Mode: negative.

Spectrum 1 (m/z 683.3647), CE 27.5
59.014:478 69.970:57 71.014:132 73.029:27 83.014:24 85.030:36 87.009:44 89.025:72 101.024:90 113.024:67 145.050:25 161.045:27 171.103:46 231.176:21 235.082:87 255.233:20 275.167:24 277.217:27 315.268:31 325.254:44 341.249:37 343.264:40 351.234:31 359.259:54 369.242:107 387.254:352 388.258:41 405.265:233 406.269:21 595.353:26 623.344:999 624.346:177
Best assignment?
Mass differences fit C2H4O2 to 623.344. Small ions: 101.024 C4H5O3-, 89.025 C3H5O3-, 71.014 C3H3O2-, 59.014 C2H3O2-. Formula: undetermined. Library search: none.

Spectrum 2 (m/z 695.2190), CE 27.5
59.014:191[C2H3O2-] 61.988:65 71.014:56[C3H3O2-] 73.029:28 85.029:41[C4H5O2-] 101.024:78[C4H5O3-] 113.024:61[C5H5O3-] 115.055:75[C9H7-] 117.071:22 161.046:26 161.061:66[C10H9O2-] 187.040:126[C11H7O3-] 193.072:107[C7H13O6-] 213.055:131[C13H9O3-] 229.035:29 241.051:408[C14H9O4-] 242.054:25 255.066:23 256.074:863[C15H12O4-•] 257.077:61 261.061:63 271.097:999[C16H15O4-] 272.101:71 433.150:585 434.153:67 501.141:54[C25H25O11- (C7H14O6 lost)]
Annotation?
Ion formula probably C32H39O17-. Estimated probability 0.82.

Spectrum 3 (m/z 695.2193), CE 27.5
59.014:23 61.988:25 115.055:719[C9H7-] 116.059:31 117.035:20 117.071:63[C9H9-] 123.045:38 143.050:72[C10H7O-] 161.061:109[C10H9O2-] 187.040:999[C11H7O3-] 188.043:47 205.051:74[C11H9O4-] 473.145:299 474.149:46
Which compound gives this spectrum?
Ion C32H39O17-, likely [M-H]- of C32H40O17; structure open. Likely class: Organooxygen compounds. Estimated probability 0.81.

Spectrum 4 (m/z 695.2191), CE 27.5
59.014:116[C2H3O2-] 71.014:66[C3H3O2-] 73.029:20 85.030:36 89.024:25 101.024:56[C4H5O3-] 113.024:92[C5H5O3-] 115.055:689[C9H7-] 116.059:32 117.071:80[C9H9-] 123.045:32 143.050:65[C10H7O-] 161.046:27 161.061:192[C10H9O2-] 187.040:999[C11H7O3-] 188.043:54 205.051:69[C11H9O4-] 473.145:264 474.148:31 695.219:20[C32H39O17- precursor]
Annotation?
Ion C32H39O17-, likely [M-H]- of C32H40O17; structure open. Likely class: Organooxygen compounds. Estimated probability 0.81.

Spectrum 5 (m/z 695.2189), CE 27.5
59.014:46[C2H3O2-] 71.014:22 99.926:43 115.055:760[C9H7-] 116.059:29 116.929:320 117.071:53[C9H9-] 117.928:20 123.045:30 143.050:66[C10H7O-] 161.061:103[C10H9O2-] 162.032:21 180.043:50 187.040:999[C11H7O3-] 188.044:56 195.066:85[C10H11O4-] 205.051:69[C11H9O4-] 357.119:33 473.145:297 474.149:38
Annotation?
Ion C32H39O17-, likely [M-H]- of C32H40O17; structure open. Estimated probability 0.80.

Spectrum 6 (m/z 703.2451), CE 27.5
57.034:42[C3H5O-] 59.014:999[C2H3O2-] 61.988:189 69.034:24 71.014:485[C3H3O2-] 73.029:146[C3H5O2-] 81.035:47[C5H5O-] 83.014:77[C4H3O2-] 85.029:467[C4H5O2-] 89.024:28 95.014:52[C5H3O2-] 97.030:82[C5H5O2-] 99.045:35 101.024:163[C4H5O3-] 109.066:30 113.024:461[C5H5O3-] 123.045:194[C7H7O2-] 125.025:131[C6H5O3-] 127.077:532[C7H11O2-] 138.032:32 143.035:643[C6H7O4-] 144.038:26 153.056:542[C8H9O3-] 154.059:22 155.035:38 161.045:73[C6H9O5-] 171.066:86[C8H11O4-] 175.025:27 203.056:45[C8H11O6-] 285.097:84 289.129:154[C13H21O7-] 345.119:89 435.150:112 439.161:126 455.190:27 703.246:138[C31H43O18- precursor]
What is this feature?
Ion formula probably C31H43O18-. Estimated probability 0.84.

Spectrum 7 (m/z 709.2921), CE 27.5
55.019:23 59.014:250[C2H3O2-] 61.988:999 69.035:33 71.014:337[C3H3O2-] 73.030:107[C3H5O2-] 83.014:137[C4H3O2-] 85.030:138[C4H5O2-] 89.024:81[C3H5O3-] 95.014:292[C5H3O2-] 96.960:34 97.030:22 99.009:55[C4H3O3-] 101.024:196[C4H5O3-] 111.009:66[C5H3O3-] 113.024:255[C5H5O3-] 119.035:23 125.025:54[C6H5O3-] 127.004:77[C5H3O4-] 139.004:193 143.035:25 153.056:21 157.014:41[C6H5O5-] 159.030:26 161.046:106[C6H9O5-] 169.015:42[C7H5O5-] 229.034:21 315.182:36 461.239:344[C22H37O10-] 462.239:49 503.250:89[C24H39O11-] 571.239:322 572.243:57 601.249:195 602.255:35
Best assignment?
Ion formula probably C31H49O18-. Estimated probability 0.63.

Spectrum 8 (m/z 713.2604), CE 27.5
61.988:29 89.040:23 117.035:62[C8H5O-] 119.050:32 121.029:30 132.022:101 133.030:135[C8H5O2-] 134.037:803[C8H6O2-•] 135.045:303[C8H7O2-] 136.049:17 137.024:86[C7H5O3-] 139.040:21 147.046:32 148.053:24 149.061:66[C9H9O2-] 160.016:235 161.024:162[C9H5O3-] 175.040:187[C10H7O3-] 178.027:62 179.035:172[C9H7O4-] 193.050:285[C10H9O4-] 207.066:39[C11H11O4-] 383.149:20 505.187:20 519.202:30 537.212:44 713.260:999[C40H41O12- precursor]
Annotation?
Tentatively COc1ccc(C=CC(=O)OCC(Cc2ccc(O)c(OC)c2)C(COC(=O)C=Cc2ccc(O)c(OC)c2)Cc2ccc(O)c(OC)c2)cc1O or a related isomer (C40H42O12, [M-H]-). Estimated probability 0.52.
Candidates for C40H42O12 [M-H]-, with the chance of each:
  COc1cc(C=CC(=O)OCC(Cc2ccc(O)c(OC)c2)C(COC(=O)C=Cc2ccc(O)c(OC)c2)Cc2ccc(O)c(OC)c2)ccc1O (0.30)
  COc1ccc(C=CC(=O)OCC(Cc2ccc(O)c(OC)c2)C(COC(=O)C=Cc2ccc(O)c(OC)c2)Cc2ccc(O)c(OC)c2)cc1O (0.17)
  something else (0.53)

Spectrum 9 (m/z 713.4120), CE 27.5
59.014:209[C2H3O2-] 61.988:31 71.014:24 111.082:22 113.098:29 139.076:28 157.087:861[C8H13O3-] 158.090:32 235.082:33 253.093:97[C9H17O8-] 277.217:999[C18H29O2-] 278.221:114
What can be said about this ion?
Ion formula probably C37H61O13-. Estimated probability 0.64.

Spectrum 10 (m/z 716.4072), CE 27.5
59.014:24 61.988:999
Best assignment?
Tentative formulas, best first: C36H64NO9P2-, score 0.60. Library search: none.

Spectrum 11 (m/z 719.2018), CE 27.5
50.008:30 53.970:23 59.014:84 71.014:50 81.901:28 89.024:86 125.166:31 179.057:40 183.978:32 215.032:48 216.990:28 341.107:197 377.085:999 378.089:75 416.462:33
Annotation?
Small ions: 89.024 C3H5O3-, 59.014 C2H3O2-. Formula: undetermined. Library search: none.

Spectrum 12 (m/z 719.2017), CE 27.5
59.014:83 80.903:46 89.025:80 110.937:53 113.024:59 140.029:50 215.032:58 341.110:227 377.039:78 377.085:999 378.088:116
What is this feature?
Small ions: 113.024 C5H5O3-, 89.025 C3H5O3-, 59.014 C2H3O2-. Formula: undetermined. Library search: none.

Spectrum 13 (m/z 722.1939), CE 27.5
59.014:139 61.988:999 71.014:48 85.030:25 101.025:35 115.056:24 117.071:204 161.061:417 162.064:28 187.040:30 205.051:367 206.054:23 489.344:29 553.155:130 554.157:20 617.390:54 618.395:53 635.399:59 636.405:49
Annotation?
Small ions: 117.071 C9H9-, 59.014 C2H3O2-. Formula: undetermined. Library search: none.

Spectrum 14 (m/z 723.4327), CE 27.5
59.014:84[C2H3O2-] 71.014:59[C3H3O2-] 85.029:20 89.024:27 101.024:43[C4H5O3-] 165.129:87[C11H17O-] 183.139:686[C11H19O2-] 184.142:35 209.118:60[C12H17O3-] 227.130:73[C12H19O4-] 235.082:38 253.093:68[C9H17O8-] 277.217:999[C18H29O2-] 278.220:91 445.207:25 463.219:32 723.433:721[C39H63O12- precursor]
Which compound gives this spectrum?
Ion formula probably C39H63O12-. Estimated probability 0.50.

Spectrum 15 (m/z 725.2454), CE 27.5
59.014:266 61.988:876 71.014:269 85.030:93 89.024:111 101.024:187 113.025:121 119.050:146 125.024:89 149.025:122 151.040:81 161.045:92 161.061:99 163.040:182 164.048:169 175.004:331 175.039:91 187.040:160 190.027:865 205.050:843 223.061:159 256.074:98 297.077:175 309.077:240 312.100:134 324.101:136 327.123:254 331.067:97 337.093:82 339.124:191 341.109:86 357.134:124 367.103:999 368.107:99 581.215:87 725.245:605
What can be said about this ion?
Small ions: 151.040 C8H7O3-, 125.024 C6H5O3-, 119.050 C8H7O-, 113.025 C5H5O3-, 101.024 C4H5O3-, 89.024 C3H5O3-, 85.030 C4H5O2-, 71.014 C3H3O2-, 59.014 C2H3O2-. Formula: undetermined. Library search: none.

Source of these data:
Source given for the study: Arundina graminifolia
Acquired on: Q Exactive
Data set: Reference metabolome of Arundina graminifolia, several tissues, redundant spectra removed
